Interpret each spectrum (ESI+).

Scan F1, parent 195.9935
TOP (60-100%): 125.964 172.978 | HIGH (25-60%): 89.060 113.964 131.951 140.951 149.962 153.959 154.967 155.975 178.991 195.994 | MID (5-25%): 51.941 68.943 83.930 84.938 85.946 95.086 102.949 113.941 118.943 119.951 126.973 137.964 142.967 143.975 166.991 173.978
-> Likely inorganic or metal-containing ion. RT = 7.1 min

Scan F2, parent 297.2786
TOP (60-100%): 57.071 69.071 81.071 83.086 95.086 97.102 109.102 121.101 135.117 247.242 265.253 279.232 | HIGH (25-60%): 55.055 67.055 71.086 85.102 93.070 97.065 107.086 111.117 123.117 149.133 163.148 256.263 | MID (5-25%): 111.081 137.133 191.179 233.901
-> Tentatively the lipid FA 18:1 methyl ester (C19H36O2, [M+H]+). RT = 7.4 min.
Peak assignments: 55.055 C4H7+; 57.071 C4H9+; 67.055 C5H7+; 69.071 C5H9+; 71.086 C5H11+; 81.071 C6H9+; 83.086 C6H11+; 85.102 C6H13+; 93.070 C7H9+; 95.086 C7H11+; 97.065 C6H9O+; 97.102 C7H13+; 107.086 C8H11+; 109.102 C8H13+; 111.081 C7H11O+; 111.117 C8H15+; 121.101 C9H13+; 123.117 C9H15+; 135.117 C10H15+; 137.133 C10H17+; 149.133 C11H17+; 163.148 C12H19+; 247.242 C18H31+ (loss of CH6O2); 265.253 C18H33O+ (loss of CH4O)

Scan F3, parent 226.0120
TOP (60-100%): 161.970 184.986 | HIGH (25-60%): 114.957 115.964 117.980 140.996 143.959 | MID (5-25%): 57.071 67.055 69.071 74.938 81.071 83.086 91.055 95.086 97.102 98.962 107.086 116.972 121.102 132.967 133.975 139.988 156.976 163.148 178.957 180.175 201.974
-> Likely inorganic or metal-containing ion. RT = 7.3 min

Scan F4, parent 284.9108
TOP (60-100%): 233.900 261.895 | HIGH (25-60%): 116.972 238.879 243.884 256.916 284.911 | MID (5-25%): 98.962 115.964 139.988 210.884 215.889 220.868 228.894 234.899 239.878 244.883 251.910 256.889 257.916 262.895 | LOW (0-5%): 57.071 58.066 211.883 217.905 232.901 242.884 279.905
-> Likely inorganic or metal-containing ion. RT = 7.1 min

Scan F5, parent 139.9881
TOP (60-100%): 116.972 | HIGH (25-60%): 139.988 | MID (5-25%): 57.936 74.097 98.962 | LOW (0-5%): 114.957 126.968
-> Likely nickel adduct ion: NiC4H6N2+. RT = 7.3 min

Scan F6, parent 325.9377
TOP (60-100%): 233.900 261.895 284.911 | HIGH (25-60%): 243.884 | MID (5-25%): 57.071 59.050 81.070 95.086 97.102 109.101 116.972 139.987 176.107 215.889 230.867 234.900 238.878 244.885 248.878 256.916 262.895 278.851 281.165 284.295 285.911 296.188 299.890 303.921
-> Likely inorganic or metal-containing ion. RT = 7.0 min

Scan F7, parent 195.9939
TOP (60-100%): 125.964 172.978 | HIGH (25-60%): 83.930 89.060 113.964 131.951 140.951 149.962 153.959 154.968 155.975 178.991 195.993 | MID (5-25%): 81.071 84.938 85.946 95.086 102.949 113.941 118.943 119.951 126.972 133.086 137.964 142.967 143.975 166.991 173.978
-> Likely inorganic or metal-containing ion. RT = 7.5 min

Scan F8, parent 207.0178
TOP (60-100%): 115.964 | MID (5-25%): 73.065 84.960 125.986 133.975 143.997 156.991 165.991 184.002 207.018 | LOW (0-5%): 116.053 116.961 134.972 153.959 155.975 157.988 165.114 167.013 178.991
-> Likely inorganic or metal-containing ion. A better scan would help confirm this. RT = 7.4 min

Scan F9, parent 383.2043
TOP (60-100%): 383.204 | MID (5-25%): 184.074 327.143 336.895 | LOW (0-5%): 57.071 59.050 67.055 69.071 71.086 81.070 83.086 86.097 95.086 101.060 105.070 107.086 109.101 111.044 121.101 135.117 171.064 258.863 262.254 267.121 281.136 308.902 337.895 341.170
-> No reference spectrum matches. No formula scored well. Mass differences fit C4H8 to 327.143. Small ions: 135.117 C10H15+, 121.101 C9H13+, 111.044 C6H7O2+, 109.101 C8H13+, 107.086 C8H11+, 105.070 C8H9+, 101.060 C5H9O2+, 95.086 C7H11+, 86.097 C5H12N+, 83.086 C6H11+, 81.070 C6H9+, 71.086 C5H11+, 69.071 C5H9+, 67.055 C5H7+, 59.050 C3H7O+, 57.071 C4H9+. RT = 7.3 min

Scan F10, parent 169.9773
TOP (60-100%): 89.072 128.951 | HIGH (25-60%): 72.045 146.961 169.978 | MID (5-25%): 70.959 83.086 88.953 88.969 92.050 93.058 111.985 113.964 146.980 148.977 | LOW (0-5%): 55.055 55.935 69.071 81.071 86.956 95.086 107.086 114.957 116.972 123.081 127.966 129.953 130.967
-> Likely inorganic or metal-containing ion. RT = 7.1 min

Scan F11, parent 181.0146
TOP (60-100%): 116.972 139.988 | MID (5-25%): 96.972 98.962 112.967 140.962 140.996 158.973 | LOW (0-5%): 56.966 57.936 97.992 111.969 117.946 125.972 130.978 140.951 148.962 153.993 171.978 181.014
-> Likely inorganic or metal-containing ion. RT = 7.1 min

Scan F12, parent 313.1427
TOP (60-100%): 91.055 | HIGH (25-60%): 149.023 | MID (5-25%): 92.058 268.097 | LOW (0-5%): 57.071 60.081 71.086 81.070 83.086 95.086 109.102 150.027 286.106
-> [M+H]+ of C19H20O4; probably Benzyl butyl phthalate, CCCCOC(=O)c1ccccc1C(=O)OCc1ccccc1 or a near isomer. Likely class: Benzene and substituted derivatives. RT = 7.4 min.
Peak assignments: 91.055 C7H7+; 149.023 C8H5O3+
Structure candidates for C19H20O4 [M+H]+, most likely first: 73% Benzyl butyl phthalate, CCCCOC(=O)c1ccccc1C(=O)OCc1ccccc1; 27% not listed

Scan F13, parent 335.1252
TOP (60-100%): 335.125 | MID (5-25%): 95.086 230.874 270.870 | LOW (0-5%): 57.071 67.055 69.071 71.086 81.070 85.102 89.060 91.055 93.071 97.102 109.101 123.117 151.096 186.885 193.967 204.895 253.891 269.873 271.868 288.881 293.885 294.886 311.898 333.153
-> Ion formula C19H20NaO4+; adduct and structure open. This ion alone may not settle the call. RT = 7.2 min

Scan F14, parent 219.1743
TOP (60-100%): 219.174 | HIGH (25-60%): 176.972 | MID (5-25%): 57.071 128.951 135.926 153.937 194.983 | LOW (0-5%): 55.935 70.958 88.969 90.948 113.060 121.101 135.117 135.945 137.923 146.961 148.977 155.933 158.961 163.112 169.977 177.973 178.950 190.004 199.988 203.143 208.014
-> Best ion formula, uncertain: C15H23O+. RT = 7.0 min

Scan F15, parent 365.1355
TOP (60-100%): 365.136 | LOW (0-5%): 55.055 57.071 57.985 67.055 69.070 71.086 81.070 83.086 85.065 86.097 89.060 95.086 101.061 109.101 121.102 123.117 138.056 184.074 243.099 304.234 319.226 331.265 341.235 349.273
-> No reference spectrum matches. Tentative formulas, best first: C17H21N2O7+, score 0.09. Small ions: 138.056 C7H8NO2+, 123.117 C9H15+, 121.102 C9H13+, 109.101 C8H13+, 101.061 C5H9O2+, 95.086 C7H11+, 89.060 C4H9O2+, 86.097 C5H12N+, 85.065 C5H9O+, 83.086 C6H11+, 81.070 C6H9+, 71.086 C5H11+, 69.070 C5H9+, 67.055 C5H7+, 57.071 C4H9+, 55.055 C4H7+. Often a marker: 89.060 (polyethylene glycol unit); isomers are possible. RT = 7.1 min

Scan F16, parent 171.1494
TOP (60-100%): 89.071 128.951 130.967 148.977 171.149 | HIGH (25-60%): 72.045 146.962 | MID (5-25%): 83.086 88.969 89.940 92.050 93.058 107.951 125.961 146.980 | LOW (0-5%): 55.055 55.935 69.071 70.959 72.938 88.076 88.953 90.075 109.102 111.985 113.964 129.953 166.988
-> Best ion formula, uncertain: C9H19N2O+. A better scan would help confirm this. RT = 7.1 min

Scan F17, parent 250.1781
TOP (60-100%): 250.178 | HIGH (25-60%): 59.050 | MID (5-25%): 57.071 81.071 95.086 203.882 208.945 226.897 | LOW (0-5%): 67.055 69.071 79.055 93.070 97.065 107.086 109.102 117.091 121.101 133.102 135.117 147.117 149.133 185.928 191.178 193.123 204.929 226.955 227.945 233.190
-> Ion C13H25NNaO2+, likely [M+Na]+ of C13H25NO2; structure open. This ion alone may not settle the call. RT = 7.2 min.
Peak assignments: 57.071 C4H9+; 59.050 C3H7O+; 67.055 C5H7+; 69.071 C5H9+; 79.055 C6H7+; 81.071 C6H9+; 93.070 C7H9+; 95.086 C7H11+; 97.065 C6H9O+; 107.086 C8H11+; 109.102 C8H13+; 117.091 C6H13O2+; 121.101 C9H13+; 133.102 C10H13+; 135.117 C10H15+; 147.117 C11H15+; 149.133 C11H17+; 250.178 C13H25NNaO2+ (precursor)

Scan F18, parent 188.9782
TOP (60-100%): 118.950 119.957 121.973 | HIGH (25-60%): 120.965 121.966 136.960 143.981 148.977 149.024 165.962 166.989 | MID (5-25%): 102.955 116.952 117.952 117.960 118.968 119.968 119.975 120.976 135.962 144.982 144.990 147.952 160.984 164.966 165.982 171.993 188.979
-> Likely inorganic or metal-containing ion. RT = 6.9 min

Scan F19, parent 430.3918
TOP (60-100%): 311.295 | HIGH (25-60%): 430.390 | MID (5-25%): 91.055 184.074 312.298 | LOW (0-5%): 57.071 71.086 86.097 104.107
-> [M]+ of C25H52NO4; a weak lead is bis(2-hydroxyethyl)-methyl-(2-octadecanoyloxyethyl)azanium, CCCCCCCCCCCCCCCCCC(=O)OCC[N+](C)(CCO)CCO or something close to it. RT = 7.2 min.
Peak assignments: 91.055 C7H7+; 311.295 C20H39O2+; 430.390 C25H52NO4+ (precursor)
Structure candidates, most likely first: 60% bis(2-hydroxyethyl)-methyl-(2-octadecanoyloxyethyl)azanium, CCCCCCCCCCCCCCCCCC(=O)OCC[N+](C)(CCO)CCO as [M]+; 4% 2-(2-prop-2-enoxyethoxy)ethyl octadecanoate, C=CCOCCOCCOC(=O)CCCCCCCCCCCCCCCCC as [M+NH4]+; 3% 2-[2-[2-(methylamino)ethoxy]ethoxy]ethyl octadecanoate, CCCCCCCCCCCCCCCCCC(=O)OCCOCCOCCNC as [M+H]+; 33% not listed

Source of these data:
Instrument: Q Exactive
Sample metadata: method: polar-C18, positive PRM, Q Exactive Plus; run type: blank
Project: Massive UTEP BB Pos PRM 04192019
